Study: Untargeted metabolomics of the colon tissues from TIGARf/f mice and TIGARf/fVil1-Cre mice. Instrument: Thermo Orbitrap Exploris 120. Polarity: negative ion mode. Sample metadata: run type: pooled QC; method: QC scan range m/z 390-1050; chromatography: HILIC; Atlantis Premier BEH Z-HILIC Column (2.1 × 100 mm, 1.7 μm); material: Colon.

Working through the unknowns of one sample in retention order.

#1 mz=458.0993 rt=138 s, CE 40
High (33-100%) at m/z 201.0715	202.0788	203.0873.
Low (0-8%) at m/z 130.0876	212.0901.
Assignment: Low-mass fragments fit 130.0876 C6H12NO2-. Ranked ion formulas (unconfirmed): C24H16N3O7-, score 0.86. If right, neutral C24H17N3O7, [M-H]-.

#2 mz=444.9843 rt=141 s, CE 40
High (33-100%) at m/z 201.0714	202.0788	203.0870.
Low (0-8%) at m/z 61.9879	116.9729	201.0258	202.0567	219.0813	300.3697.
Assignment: Ranked ion formulas (unconfirmed): C21H15BrClO4-, score 0.12.

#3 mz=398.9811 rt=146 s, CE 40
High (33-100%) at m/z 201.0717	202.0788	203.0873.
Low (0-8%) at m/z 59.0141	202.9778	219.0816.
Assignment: Probably not a sample metabolite as such: copper adduct ion, CuC12H16O9S-.

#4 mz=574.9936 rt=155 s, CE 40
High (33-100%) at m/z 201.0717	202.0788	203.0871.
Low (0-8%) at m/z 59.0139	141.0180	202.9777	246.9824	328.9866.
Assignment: Ranked ion formulas (unconfirmed): C17H12N4O17P-, score 0.09.

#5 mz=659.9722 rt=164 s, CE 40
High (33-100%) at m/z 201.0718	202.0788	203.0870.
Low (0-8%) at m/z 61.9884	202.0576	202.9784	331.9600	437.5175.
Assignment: Ranked ion formulas (unconfirmed): C18H15NO24P-, score 0.51.

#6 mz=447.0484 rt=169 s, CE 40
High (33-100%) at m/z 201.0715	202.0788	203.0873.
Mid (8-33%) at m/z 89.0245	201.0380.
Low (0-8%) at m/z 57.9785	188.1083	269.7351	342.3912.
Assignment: Low-mass fragments fit 89.0245 C3H5O3-. Commonly read as 89.0245 (lactate), though other structures fit. Ranked ion formulas (unconfirmed): C17H14F3N2O7S-, score 0.11.

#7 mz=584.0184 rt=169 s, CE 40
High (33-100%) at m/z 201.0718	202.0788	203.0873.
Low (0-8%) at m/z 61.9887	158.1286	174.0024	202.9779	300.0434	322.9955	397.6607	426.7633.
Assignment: Not annotated.

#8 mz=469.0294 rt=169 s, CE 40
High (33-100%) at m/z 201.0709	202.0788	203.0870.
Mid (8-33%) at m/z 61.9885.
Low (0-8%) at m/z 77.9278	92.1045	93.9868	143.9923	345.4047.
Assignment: Probably not a sample metabolite as such: copper adduct ion, CuC15H20NO12-.
